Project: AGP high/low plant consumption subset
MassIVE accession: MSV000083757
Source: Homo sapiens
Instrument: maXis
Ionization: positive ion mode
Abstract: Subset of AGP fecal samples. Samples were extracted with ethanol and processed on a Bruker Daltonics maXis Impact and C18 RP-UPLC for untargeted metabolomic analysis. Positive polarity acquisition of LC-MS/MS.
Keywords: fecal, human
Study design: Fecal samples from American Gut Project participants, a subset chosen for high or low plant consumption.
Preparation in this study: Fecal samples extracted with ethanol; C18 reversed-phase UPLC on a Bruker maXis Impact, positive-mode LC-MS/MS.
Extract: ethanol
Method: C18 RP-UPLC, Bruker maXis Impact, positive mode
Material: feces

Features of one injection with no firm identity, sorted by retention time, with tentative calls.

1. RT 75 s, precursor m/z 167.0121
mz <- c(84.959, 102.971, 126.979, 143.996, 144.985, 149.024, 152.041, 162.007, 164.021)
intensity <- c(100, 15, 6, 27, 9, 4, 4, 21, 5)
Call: Reads as inorganic or metal-containing ion.

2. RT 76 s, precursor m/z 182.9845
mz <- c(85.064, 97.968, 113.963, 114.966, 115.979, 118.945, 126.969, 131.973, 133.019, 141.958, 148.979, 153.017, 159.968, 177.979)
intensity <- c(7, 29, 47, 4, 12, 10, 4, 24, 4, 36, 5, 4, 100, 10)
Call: Reads as inorganic or metal-containing ion.

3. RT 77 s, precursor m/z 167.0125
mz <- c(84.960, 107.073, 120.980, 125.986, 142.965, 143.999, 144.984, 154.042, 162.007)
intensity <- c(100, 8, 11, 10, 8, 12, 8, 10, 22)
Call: Reads as inorganic or metal-containing ion.

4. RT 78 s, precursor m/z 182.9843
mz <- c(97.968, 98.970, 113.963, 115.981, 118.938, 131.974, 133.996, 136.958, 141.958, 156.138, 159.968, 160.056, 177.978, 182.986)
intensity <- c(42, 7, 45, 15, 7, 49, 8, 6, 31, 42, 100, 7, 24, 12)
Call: Reads as inorganic or metal-containing ion.

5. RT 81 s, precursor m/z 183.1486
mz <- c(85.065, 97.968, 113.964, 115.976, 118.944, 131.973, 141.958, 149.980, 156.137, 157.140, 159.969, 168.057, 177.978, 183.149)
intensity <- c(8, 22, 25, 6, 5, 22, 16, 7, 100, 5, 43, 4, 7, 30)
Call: C10H19N2O+; most likely C10H18N2O as [M+H]+. No structure assigned.

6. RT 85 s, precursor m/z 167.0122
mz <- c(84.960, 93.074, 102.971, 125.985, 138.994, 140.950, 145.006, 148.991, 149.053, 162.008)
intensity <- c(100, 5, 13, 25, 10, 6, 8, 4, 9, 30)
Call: Reads as inorganic or metal-containing ion.

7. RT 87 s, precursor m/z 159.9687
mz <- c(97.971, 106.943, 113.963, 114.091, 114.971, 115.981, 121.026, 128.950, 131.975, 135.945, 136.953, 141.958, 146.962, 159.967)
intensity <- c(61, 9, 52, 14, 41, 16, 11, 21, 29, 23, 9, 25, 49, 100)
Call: Reads as inorganic or metal-containing ion.

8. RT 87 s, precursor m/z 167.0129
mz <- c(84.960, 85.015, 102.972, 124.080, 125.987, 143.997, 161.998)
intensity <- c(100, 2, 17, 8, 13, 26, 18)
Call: Reads as inorganic or metal-containing ion.

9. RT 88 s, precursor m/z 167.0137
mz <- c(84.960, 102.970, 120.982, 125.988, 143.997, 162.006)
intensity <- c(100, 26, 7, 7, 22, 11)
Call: Likely manganese adduct ion: MnC6H10NO+.

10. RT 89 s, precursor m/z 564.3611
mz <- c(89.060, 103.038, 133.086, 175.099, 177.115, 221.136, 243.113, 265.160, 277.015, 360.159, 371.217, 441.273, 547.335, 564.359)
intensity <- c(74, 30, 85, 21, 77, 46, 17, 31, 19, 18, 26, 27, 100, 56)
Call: Tentative composition C24H54NO13+.

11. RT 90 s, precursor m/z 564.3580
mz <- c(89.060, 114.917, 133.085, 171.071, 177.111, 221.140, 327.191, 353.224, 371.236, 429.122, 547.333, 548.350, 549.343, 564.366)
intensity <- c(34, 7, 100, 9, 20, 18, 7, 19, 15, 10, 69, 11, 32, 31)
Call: [M+NH4]+ of C24H50O13, probably dodecaethylene glycol, OCCOCCOCCOCCOCCOCCOCCOCCOCCOCCOCCOCCO. Class: Organooxygen compounds.
Chance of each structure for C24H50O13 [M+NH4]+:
- dodecaethylene glycol, OCCOCCOCCOCCOCCOCCOCCOCCOCCOCCOCCOCCO 0.85
- other 0.15
Peaks:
- 89.060 C4H9O2+
- 133.085 C6H13O3+
- 177.111 C8H17O4+
- 221.140 C13H19NO2+•
- 547.333 C24H51O13+ loss of NH3

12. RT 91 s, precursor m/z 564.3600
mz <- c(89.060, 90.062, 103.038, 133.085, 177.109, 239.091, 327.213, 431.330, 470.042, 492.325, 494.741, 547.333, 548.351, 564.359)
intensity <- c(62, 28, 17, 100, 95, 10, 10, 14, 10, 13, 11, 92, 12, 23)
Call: [M+NH4]+ of C24H50O13, probably dodecaethylene glycol, OCCOCCOCCOCCOCCOCCOCCOCCOCCOCCOCCOCCO. Class: Organooxygen compounds.
Chance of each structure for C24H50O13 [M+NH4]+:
- dodecaethylene glycol, OCCOCCOCCOCCOCCOCCOCCOCCOCCOCCOCCOCCO 0.83
- other 0.17
Peaks:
- 89.060 C4H9O2+
- 133.085 C6H13O3+
- 239.091 C12H15O5+
- 547.333 C24H51O13+ loss of NH3
- 564.359 C24H54NO13+ precursor

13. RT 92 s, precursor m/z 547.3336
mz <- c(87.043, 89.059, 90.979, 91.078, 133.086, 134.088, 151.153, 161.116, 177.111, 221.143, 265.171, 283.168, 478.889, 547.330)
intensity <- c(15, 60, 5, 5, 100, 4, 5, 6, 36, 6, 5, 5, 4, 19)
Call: [M+H]+ of C24H50O13; best candidate, uncertain: dodecaethylene glycol, OCCOCCOCCOCCOCCOCCOCCOCCOCCOCCOCCOCCO. Class: Organooxygen compounds.
Chance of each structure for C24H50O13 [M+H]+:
- dodecaethylene glycol, OCCOCCOCCOCCOCCOCCOCCOCCOCCOCCOCCOCCO 0.67
- other 0.33
Peaks:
- 87.043 C4H7O2+
- 89.059 C4H9O2+
- 133.086 C6H13O3+
- 161.116 C8H17O3+
- 177.111 C8H17O4+
- 283.168 C19H23O2+
- 547.330 C24H51O13+ precursor

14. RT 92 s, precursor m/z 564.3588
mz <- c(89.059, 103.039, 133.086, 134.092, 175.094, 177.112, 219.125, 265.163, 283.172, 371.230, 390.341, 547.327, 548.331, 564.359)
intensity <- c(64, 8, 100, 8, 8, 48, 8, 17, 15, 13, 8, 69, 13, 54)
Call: [M+NH4]+ of C24H50O13, probably dodecaethylene glycol, OCCOCCOCCOCCOCCOCCOCCOCCOCCOCCOCCOCCO. A better scan would help confirm this.
Chance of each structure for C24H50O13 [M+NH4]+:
- dodecaethylene glycol, OCCOCCOCCOCCOCCOCCOCCOCCOCCOCCOCCOCCO 0.79
- other 0.21
Peaks:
- 89.059 C4H9O2+
- 103.039 C4H7O3+
- 133.086 C6H13O3+
- 177.112 C8H17O4+
- 265.163 C12H25O6+
- 564.359 C24H54NO13+ precursor

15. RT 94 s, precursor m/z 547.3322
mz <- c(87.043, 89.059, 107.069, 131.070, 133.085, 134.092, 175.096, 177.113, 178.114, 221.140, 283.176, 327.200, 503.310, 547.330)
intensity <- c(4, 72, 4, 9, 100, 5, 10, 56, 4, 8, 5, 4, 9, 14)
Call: [M+H]+ of C24H50O13; best candidate, uncertain: dodecaethylene glycol, OCCOCCOCCOCCOCCOCCOCCOCCOCCOCCOCCOCCO. Class: Organooxygen compounds.
Chance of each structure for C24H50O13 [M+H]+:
- dodecaethylene glycol, OCCOCCOCCOCCOCCOCCOCCOCCOCCOCCOCCOCCO 0.69
- other 0.31
Peaks:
- 89.059 C4H9O2+
- 107.069 C4H11O3+
- 131.070 C6H11O3+
- 133.085 C6H13O3+
- 175.096 C8H15O4+
- 283.176 C12H27O7+
- 547.330 C24H51O13+ precursor

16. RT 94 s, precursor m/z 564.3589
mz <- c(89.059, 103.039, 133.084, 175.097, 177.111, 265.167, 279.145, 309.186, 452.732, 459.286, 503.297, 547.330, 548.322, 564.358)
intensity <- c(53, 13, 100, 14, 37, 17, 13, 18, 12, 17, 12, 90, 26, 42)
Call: The ion is C24H54NO13+.

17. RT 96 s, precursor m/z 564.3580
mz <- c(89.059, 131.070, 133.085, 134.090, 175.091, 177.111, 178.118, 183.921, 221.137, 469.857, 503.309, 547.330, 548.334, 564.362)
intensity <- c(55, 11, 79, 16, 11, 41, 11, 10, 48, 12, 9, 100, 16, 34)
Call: [M+NH4]+ of C24H50O13, probably dodecaethylene glycol, OCCOCCOCCOCCOCCOCCOCCOCCOCCOCCOCCOCCO. Class: Organooxygen compounds.
Chance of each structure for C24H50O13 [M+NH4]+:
- dodecaethylene glycol, OCCOCCOCCOCCOCCOCCOCCOCCOCCOCCOCCOCCO 0.83
- OCCOCCOCCOCCOCCOCCCCOCCOCCOCCOCCOCCOO 0.04
- other 0.13
Peaks:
- 89.059 C4H9O2+
- 131.070 C6H11O3+
- 133.085 C6H13O3+
- 177.111 C8H17O4+
- 221.137 C10H21O5+
- 547.330 C24H51O13+ loss of NH3
- 564.362 C24H54NO13+ precursor

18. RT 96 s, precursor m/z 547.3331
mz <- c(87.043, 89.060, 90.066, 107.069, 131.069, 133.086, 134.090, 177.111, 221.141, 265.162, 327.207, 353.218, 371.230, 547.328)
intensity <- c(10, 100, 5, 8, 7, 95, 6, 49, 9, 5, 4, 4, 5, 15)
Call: [M+H]+ of C24H50O13; best candidate, uncertain: dodecaethylene glycol, OCCOCCOCCOCCOCCOCCOCCOCCOCCOCCOCCOCCO. Class: Organooxygen compounds.
Chance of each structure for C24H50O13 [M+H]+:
- dodecaethylene glycol, OCCOCCOCCOCCOCCOCCOCCOCCOCCOCCOCCOCCO 0.69
- other 0.31
Peaks:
- 87.043 C4H7O2+
- 89.060 C4H9O2+
- 107.069 C4H11O3+
- 133.086 C6H13O3+
- 177.111 C8H17O4+
- 353.218 C16H33O8+ loss of C8H18O5
- 547.328 C24H51O13+ precursor

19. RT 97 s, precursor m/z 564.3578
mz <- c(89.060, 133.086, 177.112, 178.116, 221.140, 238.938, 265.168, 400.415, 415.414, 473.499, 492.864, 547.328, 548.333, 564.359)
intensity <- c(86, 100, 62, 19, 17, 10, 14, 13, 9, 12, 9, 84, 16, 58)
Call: [M+NH4]+ of C24H50O13, probably dodecaethylene glycol, OCCOCCOCCOCCOCCOCCOCCOCCOCCOCCOCCOCCO. Class: Organooxygen compounds.
Chance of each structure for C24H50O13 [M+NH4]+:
- dodecaethylene glycol, OCCOCCOCCOCCOCCOCCOCCOCCOCCOCCOCCOCCO 0.74
- other 0.26
Peaks:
- 89.060 C4H9O2+
- 133.086 C6H13O3+
- 177.112 C8H17O4+
- 221.140 C13H19NO2+•
- 265.168 C15H23NO3+•
- 547.328 C24H51O13+ loss of NH3
- 564.359 C24H54NO13+ precursor

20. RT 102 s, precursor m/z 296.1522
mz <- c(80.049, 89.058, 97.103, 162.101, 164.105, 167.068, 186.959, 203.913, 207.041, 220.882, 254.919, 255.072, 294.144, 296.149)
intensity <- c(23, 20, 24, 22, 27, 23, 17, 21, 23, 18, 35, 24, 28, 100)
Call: Low-mass fragments fit 80.049 C5H6N+.

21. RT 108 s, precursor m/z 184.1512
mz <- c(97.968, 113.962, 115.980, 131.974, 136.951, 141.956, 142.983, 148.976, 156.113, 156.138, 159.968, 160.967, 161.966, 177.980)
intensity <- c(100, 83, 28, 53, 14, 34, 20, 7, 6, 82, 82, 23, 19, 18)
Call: Reads as inorganic or metal-containing ion.

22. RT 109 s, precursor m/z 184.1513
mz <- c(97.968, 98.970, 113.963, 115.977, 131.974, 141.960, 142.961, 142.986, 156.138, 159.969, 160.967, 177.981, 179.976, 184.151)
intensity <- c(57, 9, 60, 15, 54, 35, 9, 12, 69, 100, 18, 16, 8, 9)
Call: Reads as inorganic or metal-containing ion.

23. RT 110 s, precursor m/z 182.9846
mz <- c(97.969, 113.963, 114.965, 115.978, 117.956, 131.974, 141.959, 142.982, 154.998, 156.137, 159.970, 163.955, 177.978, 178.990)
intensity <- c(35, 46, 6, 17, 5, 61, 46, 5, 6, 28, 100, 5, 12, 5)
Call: Reads as inorganic or metal-containing ion.

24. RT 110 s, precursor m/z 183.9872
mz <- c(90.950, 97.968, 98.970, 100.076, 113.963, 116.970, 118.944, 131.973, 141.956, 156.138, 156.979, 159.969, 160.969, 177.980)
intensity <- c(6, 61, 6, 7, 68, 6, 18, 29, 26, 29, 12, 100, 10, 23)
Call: Reads as inorganic or metal-containing ion.

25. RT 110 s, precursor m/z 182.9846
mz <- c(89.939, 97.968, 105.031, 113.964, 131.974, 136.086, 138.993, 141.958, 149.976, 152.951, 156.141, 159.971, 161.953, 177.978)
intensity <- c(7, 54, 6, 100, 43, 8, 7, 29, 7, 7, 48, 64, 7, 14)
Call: Reads as inorganic or metal-containing ion.

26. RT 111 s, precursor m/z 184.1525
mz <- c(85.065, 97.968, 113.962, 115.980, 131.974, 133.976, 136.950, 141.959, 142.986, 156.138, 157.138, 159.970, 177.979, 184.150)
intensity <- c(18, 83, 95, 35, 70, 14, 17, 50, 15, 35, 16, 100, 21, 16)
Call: Reads as inorganic or metal-containing ion.

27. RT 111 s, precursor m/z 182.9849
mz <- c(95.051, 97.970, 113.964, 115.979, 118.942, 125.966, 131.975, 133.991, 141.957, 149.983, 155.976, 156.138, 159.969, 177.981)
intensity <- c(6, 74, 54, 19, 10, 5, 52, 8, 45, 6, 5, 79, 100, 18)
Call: Reads as inorganic or metal-containing ion.

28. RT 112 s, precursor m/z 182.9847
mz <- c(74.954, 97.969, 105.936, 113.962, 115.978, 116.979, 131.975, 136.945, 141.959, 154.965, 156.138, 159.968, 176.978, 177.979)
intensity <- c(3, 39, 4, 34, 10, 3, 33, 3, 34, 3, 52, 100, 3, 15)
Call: Reads as inorganic or metal-containing ion.

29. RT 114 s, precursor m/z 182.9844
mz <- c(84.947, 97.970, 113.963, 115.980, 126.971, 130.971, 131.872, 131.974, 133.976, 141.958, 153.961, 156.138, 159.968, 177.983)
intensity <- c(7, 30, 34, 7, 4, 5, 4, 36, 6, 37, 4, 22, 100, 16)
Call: Reads as inorganic or metal-containing ion.
